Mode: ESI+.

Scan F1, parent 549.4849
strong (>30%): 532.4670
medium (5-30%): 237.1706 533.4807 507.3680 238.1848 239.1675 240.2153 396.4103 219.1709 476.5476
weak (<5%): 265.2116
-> Ion formula probably C35H65O4+. A better scan would help confirm this. Much of the strong signal is not assigned to this ion. It comes off at 42.2 min.

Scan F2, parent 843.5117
strong (>30%): 339.2883 [C21H39O3+] 505.2305 [C25H39NaO7P+] 407.2542 385.2722 459.2465 [C21H41NaO7P+] 120.9656
medium (5-30%): 195.0025 [C3H9NaO6P+] 361.2703 [C21H38NaO3+] 184.0727
-> Ion formula probably C46H77NaO10P+. It comes off at 41.0 min.

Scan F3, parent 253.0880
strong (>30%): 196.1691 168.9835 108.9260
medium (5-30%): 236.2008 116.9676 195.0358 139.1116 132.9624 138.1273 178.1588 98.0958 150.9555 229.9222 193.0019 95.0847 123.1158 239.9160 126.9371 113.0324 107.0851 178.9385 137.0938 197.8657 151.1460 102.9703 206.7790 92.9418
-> Fragments with one fitting formula: 139.1116 C9H15O+, 123.1158 C9H15+, 107.0851 C8H11+, 95.0847 C7H11+. No confident formula. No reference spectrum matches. It comes off at 41.9 min.

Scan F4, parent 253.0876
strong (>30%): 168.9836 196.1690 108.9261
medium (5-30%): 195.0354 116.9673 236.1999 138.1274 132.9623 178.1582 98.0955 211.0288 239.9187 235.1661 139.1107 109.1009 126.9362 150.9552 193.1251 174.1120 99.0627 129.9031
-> Fragments with one fitting formula: 109.1009 C8H13+. No confident formula. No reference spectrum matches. It comes off at 43.0 min.

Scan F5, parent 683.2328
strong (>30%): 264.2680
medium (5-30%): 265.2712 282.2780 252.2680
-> No confident formula. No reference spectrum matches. It comes off at 42.4 min.

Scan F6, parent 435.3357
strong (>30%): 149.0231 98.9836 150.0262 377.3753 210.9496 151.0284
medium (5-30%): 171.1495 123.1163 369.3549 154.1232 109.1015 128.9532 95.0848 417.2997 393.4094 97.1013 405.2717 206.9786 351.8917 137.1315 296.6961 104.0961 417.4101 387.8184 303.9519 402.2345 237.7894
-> Fragments with one fitting formula: 171.1495 C9H19N2O+, 137.1315 C10H17+, 123.1163 C9H15+, 109.1015 C8H13+, 97.1013 C7H13+, 95.0848 C7H11+. No confident formula. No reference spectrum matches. It comes off at 42.0 min.

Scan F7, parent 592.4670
strong (>30%): 104.1065 [C5H14NO+] 592.4675 [precursor]
medium (5-30%): 184.0727 [C5H15NO4P+] 531.3170
weak (<5%): 167.9795 124.9994 [C2H6O4P+]
-> Ion C32H67NO6P+, likely [M+H]+ of C32H66NO6P; structure open. Estimated probability 0.98. It comes off at 42.0 min.

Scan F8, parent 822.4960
strong (>30%): 586.3111 [C34H45NNaO6+] 604.3221 766.4729 [C45H65N3NaO6+ (C3H4O lost)]
medium (5-30%): 368.0997 [C20H15N3NaO3+] 822.4885 386.1599 382.1979 325.1531 [C19H21N2O3+] 588.3500
weak (<5%): 765.4525
-> Ion C48H69N3NaO7+, likely [M+Na]+ of C48H69N3O7; structure open. A better scan would help confirm this. Estimated probability 0.83. It comes off at 42.7 min.
Chance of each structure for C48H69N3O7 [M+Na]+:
5% CC(C)(C)c1cc(Cn2c(=O)n(Cc3cc(C(C)(C)C)c(O)c(C(C)(C)C)c3)c(=O)n(Cc3cc(C(C)(C)C)c(O)c(C(C)(C)CO)c3)c2=O)cc(C(C)(C)C)c1O (in silico)
3% CC(C)(C)c1cc(Cn2c(=O)n(Cc3cc(C(C)(C)C)c(O)c(C(C)(C)C)c3)c(=O)n(C(O)c3cc(C(C)(C)C)c(O)c(C(C)(C)C)c3)c2=O)cc(C(C)(C)C)c1O (in silico)
3% CC(C)(C)c1cc(Cn2c(=O)n(Cc3cc(C(C)(C)C)c(O)c(C(C)(C)C)c3)c(=O)n(Cc3cc(C(C)(C)C)c(O)c(C(C)(C)C)c3O)c2=O)cc(C(C)(C)C)c1O (in silico)
89% not listed

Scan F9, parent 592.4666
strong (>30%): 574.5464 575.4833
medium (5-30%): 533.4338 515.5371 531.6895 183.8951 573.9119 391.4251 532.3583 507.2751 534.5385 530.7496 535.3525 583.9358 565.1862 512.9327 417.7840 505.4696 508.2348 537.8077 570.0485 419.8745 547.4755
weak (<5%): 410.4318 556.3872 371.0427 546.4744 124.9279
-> The ion is C32H67NO6P+. A better scan would help confirm this. It comes off at 41.0 min.

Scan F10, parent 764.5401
strong (>30%): 184.0728 [C5H15NO4P+] 339.2887 [C21H39O3+]
medium (5-30%): 623.5060 131.0847 [C10H11+] 463.2183 267.2122 341.2485 201.1620 185.0753 265.2552 179.2031 437.2044 453.1898 594.6282 117.0698 [C9H9+] 246.9580 317.1952 [C16H29O6+] 221.1524 [C14H21O2+] 322.8374 338.3773 [C23H48N+] 422.8415 163.8981 323.8192 393.9396 431.2043 [C17H36O10P+]
-> A weak lead: PS 34:0, C40H78NO10P, [M+H]+. A better scan would help confirm this. Estimated probability 0.65. It comes off at 41.9 min.

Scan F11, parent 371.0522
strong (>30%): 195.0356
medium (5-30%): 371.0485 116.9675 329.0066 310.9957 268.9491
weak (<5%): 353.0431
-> Reads as metal adduct ion. Estimated probability 0.78. It comes off at 41.3 min.

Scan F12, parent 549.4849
strong (>30%): 95.0850 [C7H11+] 109.1008 [C8H13+] 121.1007 [C9H13+] 97.1006 [C7H13+] 135.1166 [C10H15+] 378.3990
medium (5-30%): 123.1163 [C9H15+] 93.0694 [C7H9+] 149.1318 [C11H17+] 96.0885 107.0850 [C8H11+] 137.1319 [C10H17+] 111.1164 [C8H15+] 376.3925 549.4824 [precursor] 237.2210 [C16H29O+] 377.3965 110.1044 219.2122 396.4047 136.1195 128.9536 259.1813
weak (<5%): 124.1209 238.2260 151.1480 [C11H19+] 314.3406 239.2368 [C16H31O+]
-> Ion C35H65O4+, likely [M+H-H2O]+ of C35H66O5; structure open. Estimated probability 0.88. It comes off at 42.2 min.

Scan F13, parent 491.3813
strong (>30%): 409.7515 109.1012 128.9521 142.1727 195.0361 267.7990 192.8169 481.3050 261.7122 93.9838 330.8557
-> Ion formula probably C29H51N2O4+. A better scan would help confirm this. It comes off at 41.8 min.

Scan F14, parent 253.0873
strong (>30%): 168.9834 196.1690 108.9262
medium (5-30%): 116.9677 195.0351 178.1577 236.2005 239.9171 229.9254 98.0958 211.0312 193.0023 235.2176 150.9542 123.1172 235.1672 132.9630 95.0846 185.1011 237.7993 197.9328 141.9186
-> Fragments with one fitting formula: 95.0846 C7H11+. No confident formula. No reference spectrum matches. It comes off at 40.8 min.

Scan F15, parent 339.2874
strong (>30%): 339.2885 [precursor]
medium (5-30%): 95.0849 [C7H11+] 97.1006 [C7H13+] 135.1164 [C10H15+] 121.1009 [C9H13+] 109.1007 [C8H13+] 149.1322 [C11H17+] 265.2516 [C18H33O+ (C3H6O2 lost)]
weak (<5%): 247.2412 [C18H31+ (C3H8O3 lost)] 111.1163 [C8H15+] 123.1165 [C9H15+] 107.0850 [C8H11+] 163.1473 [C12H19+] 125.0955 [C8H13O+] 93.0694 [C7H9+] 139.1114 [C9H15O+] 97.0642 [C6H9O+] 111.0798 [C7H11O+] 151.1479 [C11H19+] 165.1641 [C12H21+] 137.1324 [C10H17+] 167.1423 [C11H19O+] 153.1277 [C10H17O+] 177.1635 [C13H21+] 191.1784 [C14H23+] 91.0538 [C7H7+] 125.1317 [C9H17+] 115.0749 [C6H11O2+]
-> Ion C21H39O3+, likely [M+H-H2O]+ of C21H40O4; structure open. Estimated probability 0.84. It comes off at 42.6 min.

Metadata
Source: Homo sapiens
MS platform: LTQ Orbitrap Velos
This injection: method: lipidomics, positive mode; material: Calu-3 2B4 cells; time: 3 hours; treatment: MERS-CoV delta16 mutant infection
Dataset: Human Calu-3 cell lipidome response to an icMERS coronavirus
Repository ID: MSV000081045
